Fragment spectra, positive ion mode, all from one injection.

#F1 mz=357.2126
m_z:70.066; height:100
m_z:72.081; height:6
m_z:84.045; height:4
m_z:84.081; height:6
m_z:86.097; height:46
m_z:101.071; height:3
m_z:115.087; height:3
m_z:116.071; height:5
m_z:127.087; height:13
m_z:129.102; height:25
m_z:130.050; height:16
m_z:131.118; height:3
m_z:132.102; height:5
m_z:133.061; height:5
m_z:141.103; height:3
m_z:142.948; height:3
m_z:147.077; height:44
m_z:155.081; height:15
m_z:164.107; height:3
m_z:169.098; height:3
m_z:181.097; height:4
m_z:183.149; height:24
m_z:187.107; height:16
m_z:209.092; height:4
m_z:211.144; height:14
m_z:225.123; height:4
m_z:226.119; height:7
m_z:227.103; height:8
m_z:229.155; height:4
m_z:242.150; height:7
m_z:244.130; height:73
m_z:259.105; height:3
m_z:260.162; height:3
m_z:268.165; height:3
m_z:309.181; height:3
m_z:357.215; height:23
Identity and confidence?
Tentatively Ile-Pro-Gln, CCC(C)C(N)C(=O)N1CCCC1C(=O)NC(CCC(N)=O)C(=O)O or a related isomer (C16H28N4O5, [M+H]+). (p = 0.52). RT 0.7 min.
Chance of each structure for C16H28N4O5 [M+H]+: 0.24 Leu-Pro-Gln, CC(C)CC(N)C(=O)N1CCCC1C(=O)NC(CCC(N)=O)C(=O)O; 0.15 Ile-Pro-Gln, CCC(C)C(N)C(=O)N1CCCC1C(=O)NC(CCC(N)=O)C(=O)O; 0.61 not listed
Peaks: 70.066: C4H8N+; 72.081: C4H10N+; 84.045: C4H6NO+; 84.081: C5H10N+; 86.097: C5H12N+; 116.071: C5H10NO2+; 127.087: C6H11N2O+; 129.102: C6H13N2O+; 130.050: C5H8NO3+; 132.102: C6H14NO2+; 133.061: C4H9N2O3+; 147.077: C5H11N2O3+; 155.081: C7H11N2O2+; 181.097: C9H13N2O2+; 183.149: C10H19N2O+; 187.107: C8H15N2O3+; 209.092: C10H13N2O3+; 211.144: C11H19N2O2+; 226.119: C10H16N3O3+; 227.103: C10H15N2O4+; 229.155: C11H21N2O3+; 242.150: C11H20N3O3+; 244.130: C10H18N3O4+; 357.215: C16H29N4O5+ (precursor)

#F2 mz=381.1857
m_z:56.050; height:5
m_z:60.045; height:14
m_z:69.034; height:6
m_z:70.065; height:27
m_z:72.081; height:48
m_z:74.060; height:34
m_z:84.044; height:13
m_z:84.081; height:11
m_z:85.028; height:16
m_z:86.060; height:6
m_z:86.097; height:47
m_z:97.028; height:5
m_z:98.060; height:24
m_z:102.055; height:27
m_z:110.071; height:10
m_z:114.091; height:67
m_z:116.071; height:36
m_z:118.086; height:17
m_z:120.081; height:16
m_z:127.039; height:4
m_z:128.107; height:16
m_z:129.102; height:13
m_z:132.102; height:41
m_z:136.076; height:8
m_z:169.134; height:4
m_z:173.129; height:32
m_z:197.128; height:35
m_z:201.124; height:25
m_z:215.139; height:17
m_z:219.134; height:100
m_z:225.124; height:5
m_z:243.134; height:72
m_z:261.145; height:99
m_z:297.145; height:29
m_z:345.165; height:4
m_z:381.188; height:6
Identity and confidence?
Ion C15H29N2O9+, likely [M+H]+ of C15H28N2O9; structure open. (p = 0.83). RT 1.3 min.
Peaks: 56.050: C3H6N+; 60.045: C2H6NO+; 69.034: C4H5O+; 70.065: C4H8N+; 72.081: C4H10N+; 74.060: C3H8NO+; 84.044: C4H6NO+; 84.081: C5H10N+; 85.028: C4H5O2+; 86.060: C4H8NO+; 86.097: C5H12N+; 97.028: C5H5O2+; 98.060: C5H8NO+; 102.055: C4H8NO2+; 114.091: C6H12NO+; 116.071: C5H10NO2+; 118.086: C5H12NO2+; 120.081: C8H10N+; 128.107: C7H14NO+; 129.102: C6H13N2O+; 132.102: C6H14NO2+; 136.076: C8H10NO+; 169.134: C9H17N2O+; 173.129: C8H17N2O2+; 197.128: C10H17N2O2+; 201.124: C9H17N2O3+; 215.139: C10H19N2O3+; 219.134: C9H19N2O4+; 243.134: C11H19N2O4+; 261.145: C11H21N2O5+; 297.145: C14H21N2O5+; 345.165: C15H25N2O7+; 381.188: C15H29N2O9+ (precursor)

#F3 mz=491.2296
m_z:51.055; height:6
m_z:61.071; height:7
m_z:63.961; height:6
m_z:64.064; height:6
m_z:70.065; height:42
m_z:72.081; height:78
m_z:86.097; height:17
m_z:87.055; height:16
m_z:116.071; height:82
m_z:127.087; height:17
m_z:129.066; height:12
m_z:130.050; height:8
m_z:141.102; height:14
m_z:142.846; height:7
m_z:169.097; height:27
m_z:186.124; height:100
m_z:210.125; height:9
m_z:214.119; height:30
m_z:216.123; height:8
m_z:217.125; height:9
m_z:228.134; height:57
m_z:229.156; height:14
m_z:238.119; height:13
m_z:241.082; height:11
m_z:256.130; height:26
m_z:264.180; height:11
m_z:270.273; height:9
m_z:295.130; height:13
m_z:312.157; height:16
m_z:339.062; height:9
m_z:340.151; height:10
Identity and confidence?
Ion formula probably C19H35N6O7S+. The call may need more than this one scan. (p = 0.63). RT 2.2 min.
Chance of each structure for C19H34N6O7S [M+H]+: 0.07 CSCCC(NC(=O)CNC(=O)C(N)C(C)C)C(=O)NCC(=O)NC(CCC(N)=O)C(=O)O; 0.04 CSCCC(NC(=O)C(NC(=O)CN)C(C)C)C(=O)NCC(=O)NC(CCC(N)=O)C(=O)O (in silico); 0.89 not listed
Peaks: 70.065: C4H8N+; 72.081: C4H10N+; 86.097: C5H12N+; 87.055: C3H7N2O+; 116.071: C5H10NO2+; 127.087: C6H11N2O+; 129.066: C5H9N2O2+; 130.050: C5H8NO3+; 141.102: C7H13N2O+; 169.097: C8H13N2O2+; 186.124: C8H16N3O2+; 210.125: C10H16N3O2+; 214.119: C9H16N3O3+; 217.125: C11H21O2S+; 228.134: C10H18N3O3+; 238.119: C11H16N3O3+; 241.082: C10H13N2O5+; 256.130: C11H18N3O4+; 295.130: C14H19N2O5+; 312.157: C14H22N3O5+; 340.151: C15H22N3O6+

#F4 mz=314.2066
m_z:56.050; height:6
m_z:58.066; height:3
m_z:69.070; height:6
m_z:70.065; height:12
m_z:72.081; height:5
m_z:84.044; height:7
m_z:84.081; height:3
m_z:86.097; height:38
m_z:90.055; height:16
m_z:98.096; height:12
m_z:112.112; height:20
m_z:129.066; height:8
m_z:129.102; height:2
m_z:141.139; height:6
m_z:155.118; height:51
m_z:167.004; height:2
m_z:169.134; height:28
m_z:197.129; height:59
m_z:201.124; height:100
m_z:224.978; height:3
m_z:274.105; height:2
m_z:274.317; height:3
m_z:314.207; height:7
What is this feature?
Ion C15H28N3O4+, likely [M+H]+ of C15H27N3O4; structure open. Likely class: Carboxylic acids and derivatives. (p = 0.77). RT 2.4 min.
Peaks: 56.050: C3H6N+; 69.070: C5H9+; 70.065: C4H8N+; 72.081: C4H10N+; 84.044: C4H6NO+; 86.097: C5H12N+; 90.055: C3H8NO2+; 98.096: C6H12N+; 112.112: C7H14N+; 129.066: C5H9N2O2+; 141.139: C8H17N2+; 155.118: C8H15N2O+; 169.134: C9H17N2O+; 197.129: C10H17N2O2+; 201.124: C9H17N2O3+; 314.207: C15H28N3O4+ (precursor)

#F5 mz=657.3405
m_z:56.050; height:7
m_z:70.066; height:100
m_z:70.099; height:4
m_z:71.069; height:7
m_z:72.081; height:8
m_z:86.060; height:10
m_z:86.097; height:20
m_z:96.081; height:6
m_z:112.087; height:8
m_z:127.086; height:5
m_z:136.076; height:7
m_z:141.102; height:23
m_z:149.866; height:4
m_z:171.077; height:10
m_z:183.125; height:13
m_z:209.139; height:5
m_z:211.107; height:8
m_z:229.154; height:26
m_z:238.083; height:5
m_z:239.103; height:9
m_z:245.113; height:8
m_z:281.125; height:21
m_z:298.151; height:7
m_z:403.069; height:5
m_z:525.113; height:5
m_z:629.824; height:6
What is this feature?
By mass alone: 171.077 C7H11N2O3+, 141.102 C7H13N2O+, 136.076 C8H10NO+, 112.087 C5H10N3+, 96.081 C6H10N+, 86.097 C5H12N+, 86.060 C4H8NO+, 72.081 C4H10N+, 70.066 C4H8N+, 56.050 C3H6N+. Possible markers: 86.097 (leucine or isoleucine immonium), 70.066 (proline immonium). Formula: undetermined. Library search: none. RT 4.1 min.

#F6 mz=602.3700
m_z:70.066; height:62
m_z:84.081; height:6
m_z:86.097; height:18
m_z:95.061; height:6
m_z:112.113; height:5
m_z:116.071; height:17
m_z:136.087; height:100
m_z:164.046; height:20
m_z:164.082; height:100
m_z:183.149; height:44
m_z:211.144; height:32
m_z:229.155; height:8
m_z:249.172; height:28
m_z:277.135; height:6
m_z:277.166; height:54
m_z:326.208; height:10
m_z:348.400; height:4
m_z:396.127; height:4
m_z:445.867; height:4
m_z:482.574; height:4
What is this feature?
By mass alone: 136.087 C7H10N3+, 116.071 C5H10NO2+, 95.061 C5H7N2+, 86.097 C5H12N+, 84.081 C5H10N+, 70.066 C4H8N+. Possible markers: 86.097 (leucine or isoleucine immonium), 70.066 (proline immonium). Formula: undetermined. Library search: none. RT 5.4 min.

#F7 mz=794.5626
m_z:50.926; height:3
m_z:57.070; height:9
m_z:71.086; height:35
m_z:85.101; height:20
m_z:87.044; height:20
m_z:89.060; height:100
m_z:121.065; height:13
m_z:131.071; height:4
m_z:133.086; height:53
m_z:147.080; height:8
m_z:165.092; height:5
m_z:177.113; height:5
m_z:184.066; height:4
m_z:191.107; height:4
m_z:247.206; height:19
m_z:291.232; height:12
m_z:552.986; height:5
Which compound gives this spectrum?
By mass alone: 133.086 C6H13O3+, 121.065 C8H9O+, 89.060 C4H9O2+, 87.044 C4H7O2+, 85.101 C6H13+, 71.086 C5H11+, 57.070 C4H9+. Possible markers: 133.086 (polyethylene glycol unit), 89.060 (polyethylene glycol unit). Formula: undetermined. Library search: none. RT 11.3 min.

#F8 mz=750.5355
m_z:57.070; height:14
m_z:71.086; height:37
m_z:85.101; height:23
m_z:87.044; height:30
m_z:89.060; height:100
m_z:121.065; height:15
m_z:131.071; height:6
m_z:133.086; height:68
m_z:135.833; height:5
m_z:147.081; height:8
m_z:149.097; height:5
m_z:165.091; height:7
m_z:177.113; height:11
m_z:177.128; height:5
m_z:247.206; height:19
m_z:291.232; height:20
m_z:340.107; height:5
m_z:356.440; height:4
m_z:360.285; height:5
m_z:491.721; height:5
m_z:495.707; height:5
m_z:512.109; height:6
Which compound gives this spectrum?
Ion formula probably C39H76NO12+. (p = 0.64). RT 11.3 min.
Chance of each structure for C39H72O12 [M+NH4]+: 0.13 CCCCCCCCCc1ccc(OCCOCCOCCOCCOCCOCCOCCOCCOCCOCCOCCOCC)cc1; 0.87 not listed
Peaks: 57.070: C4H9+; 71.086: C5H11+; 85.101: C6H13+; 87.044: C4H7O2+; 89.060: C4H9O2+; 121.065: C8H9O+; 131.071: C6H11O3+; 133.086: C6H13O3+; 147.081: C10H11O+; 165.091: C10H13O2+; 177.113: C8H17O4+; 177.128: C12H17O+; 247.206: C17H27O+; 291.232: C19H31O2+

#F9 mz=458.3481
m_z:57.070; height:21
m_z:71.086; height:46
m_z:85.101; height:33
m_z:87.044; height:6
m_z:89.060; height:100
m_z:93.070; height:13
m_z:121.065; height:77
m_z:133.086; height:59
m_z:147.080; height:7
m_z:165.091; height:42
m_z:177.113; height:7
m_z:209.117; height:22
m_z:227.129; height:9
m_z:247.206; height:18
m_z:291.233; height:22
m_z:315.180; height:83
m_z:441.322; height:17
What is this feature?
Tentatively CCCCCCCCCc1ccc(OCCOCCOCCOCCOCCO)cc1 or a related isomer (C25H44O6, [M+NH4]+). Likely class: Benzene and substituted derivatives. (p = 0.51). RT 11.4 min.
Chance of each structure for C25H44O6 [M+NH4]+: 0.28 CCCCCCC(C)(C)c1ccc(OCCOCCOCCOCCOCCO)cc1; 0.14 CCCCCCCCCc1ccc(OCCOCCOCCOCCOCCO)cc1; 0.58 not listed
Peaks: 57.070: C4H9+; 71.086: C5H11+; 85.101: C6H13+; 87.044: C4H7O2+; 93.070: C7H9+; 121.065: C8H9O+; 147.080: C10H11O+; 165.091: C10H13O2+; 209.117: C12H17O3+; 227.129: C12H19O4+; 247.206: C17H27O+; 315.180: C16H27O6+; 441.322: C25H45O6+

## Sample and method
Sample origin: Bacteroides thetaiotaomicron
Mass spectrometer: Q Exactive
Preparation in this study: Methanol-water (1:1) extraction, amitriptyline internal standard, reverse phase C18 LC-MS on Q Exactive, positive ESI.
Sample: method: C18 reverse phase, positive ESI, Q Exactive; material: culture supernatant; strain: VPI-5482; medium: diluted BHI; dose: 10 uL; treatment: none (BHI only); time: 24 h; setting: anaerobic; extract: methanol-water (1:1)
Dataset: Bacteroides thetaiotaomicron
